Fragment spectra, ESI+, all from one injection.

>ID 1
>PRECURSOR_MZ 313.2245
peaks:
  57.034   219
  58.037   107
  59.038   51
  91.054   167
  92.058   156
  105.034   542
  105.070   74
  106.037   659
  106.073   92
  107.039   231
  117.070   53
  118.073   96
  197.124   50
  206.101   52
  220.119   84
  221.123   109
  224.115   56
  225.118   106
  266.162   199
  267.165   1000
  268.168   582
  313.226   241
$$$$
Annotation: Low-mass fragments fit 105.070 C8H9+, 91.054 C7H7+, 57.034 C3H5O+. Commonly read as 91.054 (benzyl or tropylium), though other structures fit. Retention time: 5.4 min.

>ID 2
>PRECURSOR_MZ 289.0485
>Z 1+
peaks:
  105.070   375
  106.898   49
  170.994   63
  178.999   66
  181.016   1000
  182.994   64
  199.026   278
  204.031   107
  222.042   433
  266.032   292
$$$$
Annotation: Low-mass fragments fit 105.070 C8H9+. Ranked ion formulas (unconfirmed): C13H10ClN4O2+ (score 0.35, explains 67%). Retention time: 5.5 min.

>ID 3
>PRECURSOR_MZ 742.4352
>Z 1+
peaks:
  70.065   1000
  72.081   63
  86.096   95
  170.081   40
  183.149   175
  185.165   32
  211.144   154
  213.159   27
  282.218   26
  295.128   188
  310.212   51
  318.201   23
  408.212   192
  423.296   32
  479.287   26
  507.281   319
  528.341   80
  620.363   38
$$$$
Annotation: Low-mass fragments fit 86.096 C5H12N+, 72.081 C4H10N+, 70.065 C4H8N+. Commonly read as 70.065 (proline immonium), though other structures fit. Retention time: 5.1 min.

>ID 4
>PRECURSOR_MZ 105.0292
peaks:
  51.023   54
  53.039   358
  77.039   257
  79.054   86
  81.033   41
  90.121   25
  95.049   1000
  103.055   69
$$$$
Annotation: No annotation. Retention time: 5.4 min.

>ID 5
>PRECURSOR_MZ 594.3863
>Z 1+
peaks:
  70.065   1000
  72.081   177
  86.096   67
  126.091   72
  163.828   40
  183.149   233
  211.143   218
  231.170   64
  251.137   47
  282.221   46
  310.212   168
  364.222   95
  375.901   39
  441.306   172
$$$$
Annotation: Ion formula probably C30H52N5O7+. Retention time: 5.7 min.

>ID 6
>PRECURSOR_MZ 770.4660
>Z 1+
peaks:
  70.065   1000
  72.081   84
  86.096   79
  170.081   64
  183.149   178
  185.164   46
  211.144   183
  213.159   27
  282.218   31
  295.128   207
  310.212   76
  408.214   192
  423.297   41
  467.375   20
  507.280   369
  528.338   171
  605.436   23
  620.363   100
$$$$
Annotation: Low-mass fragments fit 86.096 C5H12N+, 72.081 C4H10N+, 70.065 C4H8N+. Commonly read as 70.065 (proline immonium), though other structures fit. Retention time: 5.1 min.

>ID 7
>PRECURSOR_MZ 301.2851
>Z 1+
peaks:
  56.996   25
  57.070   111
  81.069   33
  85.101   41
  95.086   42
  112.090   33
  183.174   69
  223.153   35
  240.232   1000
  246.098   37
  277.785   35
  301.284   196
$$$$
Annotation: Likely lauramidopropyl dimethylamine oxide, CCCCCCCCCCCC(=O)NCCC[N+](C)(C)[O-] or a close isomer (C17H36N2O2, [M+H]+). Class: Fatty Acyls. Retention time: 6.0 min.
Possible structures for C17H36N2O2 [M+H]+ (probability): 76% lauramidopropyl dimethylamine oxide, CCCCCCCCCCCC(=O)NCCC[N+](C)(C)[O-]; 24% something else

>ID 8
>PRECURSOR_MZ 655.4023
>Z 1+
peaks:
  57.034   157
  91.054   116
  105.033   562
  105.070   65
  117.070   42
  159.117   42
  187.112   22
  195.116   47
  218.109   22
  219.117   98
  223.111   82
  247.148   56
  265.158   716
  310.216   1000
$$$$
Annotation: Low-mass fragments fit 105.070 C8H9+, 91.054 C7H7+, 57.034 C3H5O+. Retention time: 5.4 min.

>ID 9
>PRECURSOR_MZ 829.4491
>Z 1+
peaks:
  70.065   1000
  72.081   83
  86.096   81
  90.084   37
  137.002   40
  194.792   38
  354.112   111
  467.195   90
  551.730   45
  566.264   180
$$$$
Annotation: Low-mass fragments fit 86.096 C5H12N+, 72.081 C4H10N+, 70.065 C4H8N+. Commonly read as 70.065 (proline immonium), though other structures fit. Retention time: 5.4 min.

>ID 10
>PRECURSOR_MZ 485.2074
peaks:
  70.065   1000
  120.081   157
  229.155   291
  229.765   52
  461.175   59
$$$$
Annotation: Low-mass fragments fit 120.081 C8H10N+, 70.065 C4H8N+. Commonly read as 120.081 (phenylalanine immonium), 70.065 (proline immonium), though other structures fit. Ranked ion formulas (unconfirmed): C29H29N2O5+ (score 0.29, explains 80%). Retention time: 5.2 min.

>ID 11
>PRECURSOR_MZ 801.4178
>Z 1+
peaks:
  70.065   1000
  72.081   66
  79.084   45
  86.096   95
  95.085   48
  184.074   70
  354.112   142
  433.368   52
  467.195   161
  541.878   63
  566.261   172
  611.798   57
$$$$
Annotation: Low-mass fragments fit 86.096 C5H12N+, 72.081 C4H10N+, 70.065 C4H8N+. Commonly read as 70.065 (proline immonium), though other structures fit. Retention time: 5.2 min.

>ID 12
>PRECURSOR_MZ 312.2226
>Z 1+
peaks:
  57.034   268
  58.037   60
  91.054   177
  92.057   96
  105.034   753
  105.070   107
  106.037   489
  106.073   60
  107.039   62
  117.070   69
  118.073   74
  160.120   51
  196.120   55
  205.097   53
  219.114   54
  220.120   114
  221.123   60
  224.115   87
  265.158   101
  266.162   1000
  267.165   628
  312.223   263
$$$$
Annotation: Mass differences fit C2H7N to 267.165. The ion is C21H28NO+. What was isolated is the M+2 isotope of that ion. Retention time: 5.4 min.

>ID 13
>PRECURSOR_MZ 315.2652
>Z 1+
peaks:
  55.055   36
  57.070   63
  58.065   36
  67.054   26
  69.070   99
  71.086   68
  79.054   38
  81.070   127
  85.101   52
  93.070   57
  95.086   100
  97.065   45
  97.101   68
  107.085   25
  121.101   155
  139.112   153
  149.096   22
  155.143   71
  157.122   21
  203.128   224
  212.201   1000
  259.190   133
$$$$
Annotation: Assigned ions: 212.201 C13H26NO+, 139.112 C9H15O+, 121.101 C9H13+. Tentatively 2-[3-(decanoylamino)propyl-dimethylazaniumyl]acetate, CCCCCCCCCC(=O)NCCC[N+](C)(C)CC(=O)[O-] (C17H34N2O3, [M+H]+). Retention time: 5.5 min.
Possible structures for C17H34N2O3 [M+H]+ (probability): 54% 2-[3-(decanoylamino)propyl-dimethylazaniumyl]acetate, CCCCCCCCCC(=O)NCCC[N+](C)(C)CC(=O)[O-]; 46% something else

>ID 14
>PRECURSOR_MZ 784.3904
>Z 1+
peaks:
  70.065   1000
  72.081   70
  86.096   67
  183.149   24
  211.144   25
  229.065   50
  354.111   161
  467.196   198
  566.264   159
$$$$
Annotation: Low-mass fragments fit 86.096 C5H12N+, 72.081 C4H10N+, 70.065 C4H8N+. Commonly read as 70.065 (proline immonium), though other structures fit. Retention time: 5.4 min.

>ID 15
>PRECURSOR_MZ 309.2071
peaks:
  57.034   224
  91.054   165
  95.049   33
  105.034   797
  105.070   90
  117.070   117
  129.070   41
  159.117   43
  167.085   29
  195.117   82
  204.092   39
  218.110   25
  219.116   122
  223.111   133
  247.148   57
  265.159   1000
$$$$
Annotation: Low-mass fragments fit 117.070 C9H9+, 91.054 C7H7+, 57.034 C3H5O+. Commonly read as 91.054 (benzyl or tropylium), though other structures fit. Retention time: 5.4 min.

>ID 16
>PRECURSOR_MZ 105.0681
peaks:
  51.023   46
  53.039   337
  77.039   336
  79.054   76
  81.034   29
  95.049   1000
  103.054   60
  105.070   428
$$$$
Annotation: Low-mass fragments fit 79.054 C6H7+, 77.039 C6H5+, 53.039 C4H5+. Retention time: 5.4 min.

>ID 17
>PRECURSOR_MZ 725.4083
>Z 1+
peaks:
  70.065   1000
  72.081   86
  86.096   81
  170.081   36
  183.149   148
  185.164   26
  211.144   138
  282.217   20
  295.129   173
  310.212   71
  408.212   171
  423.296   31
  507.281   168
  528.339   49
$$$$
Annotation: Low-mass fragments fit 86.096 C5H12N+, 72.081 C4H10N+, 70.065 C4H8N+. Commonly read as 70.065 (proline immonium), though other structures fit. Retention time: 5.1 min.

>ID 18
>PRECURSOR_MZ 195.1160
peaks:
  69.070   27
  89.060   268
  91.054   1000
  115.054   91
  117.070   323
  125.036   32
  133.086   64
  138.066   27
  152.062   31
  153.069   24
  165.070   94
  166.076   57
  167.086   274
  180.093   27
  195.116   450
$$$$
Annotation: Mass differences fit C2H4 to 167.086, C6H6 to 117.070. Ion formula probably C15H15+. This spectrum alone may not be enough to confirm it. Retention time: 5.4 min.

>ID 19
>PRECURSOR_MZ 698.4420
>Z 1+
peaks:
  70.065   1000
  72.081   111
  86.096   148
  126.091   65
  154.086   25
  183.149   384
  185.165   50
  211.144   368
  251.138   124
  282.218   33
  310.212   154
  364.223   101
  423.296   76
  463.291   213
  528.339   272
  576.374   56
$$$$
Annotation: Main product ions: 528.339 C25H46N5O7+, 310.212 C16H28N3O3+, 211.144 C11H19N2O2+, 183.149 C10H19N2O+, 86.096 C5H12N+, 70.065 C4H8N+. Likely formula C33H59N7O9 ([M+H]+, ion C33H60N7O9+). Retention time: 5.4 min.

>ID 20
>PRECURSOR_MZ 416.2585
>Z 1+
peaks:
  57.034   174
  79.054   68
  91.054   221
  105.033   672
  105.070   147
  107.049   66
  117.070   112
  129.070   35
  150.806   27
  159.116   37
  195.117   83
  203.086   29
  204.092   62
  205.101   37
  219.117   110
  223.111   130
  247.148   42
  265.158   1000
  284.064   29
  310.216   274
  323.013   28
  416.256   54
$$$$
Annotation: Ion formula probably C28H34NO2+. Class: Benzene and substituted derivatives. Retention time: 5.8 min.

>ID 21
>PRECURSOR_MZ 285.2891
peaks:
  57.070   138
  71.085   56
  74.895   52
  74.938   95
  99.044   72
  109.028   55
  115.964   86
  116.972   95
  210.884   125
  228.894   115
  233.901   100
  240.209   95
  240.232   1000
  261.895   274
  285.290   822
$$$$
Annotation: Mass differences fit C2H7N to 240.232. Ion formula probably C17H37N2O+. A better scan would help confirm this. Retention time: 5.9 min.
Possible structures for C17H36N2O [M+H]+ (probability): 14% N-[3-(Dimethylamino)propyl]dodecanamide, CCCCCCCCCCCC(=O)NCCCN(C)C; 86% something else

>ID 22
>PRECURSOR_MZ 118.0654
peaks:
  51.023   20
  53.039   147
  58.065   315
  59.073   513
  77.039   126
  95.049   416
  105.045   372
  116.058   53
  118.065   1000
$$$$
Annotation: Fragments: 77.039 C6H5+, 53.039 C4H5+. The ion is C8H8N+. Retention time: 5.4 min.

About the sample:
Source: Homo sapiens
MS platform: Q Exactive
Treatment: before Trikafta
Clinical group: cystic fibrosis
Title: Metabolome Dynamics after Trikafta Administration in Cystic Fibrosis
Keywords: Cystic fibrosis, TRIKAFTA
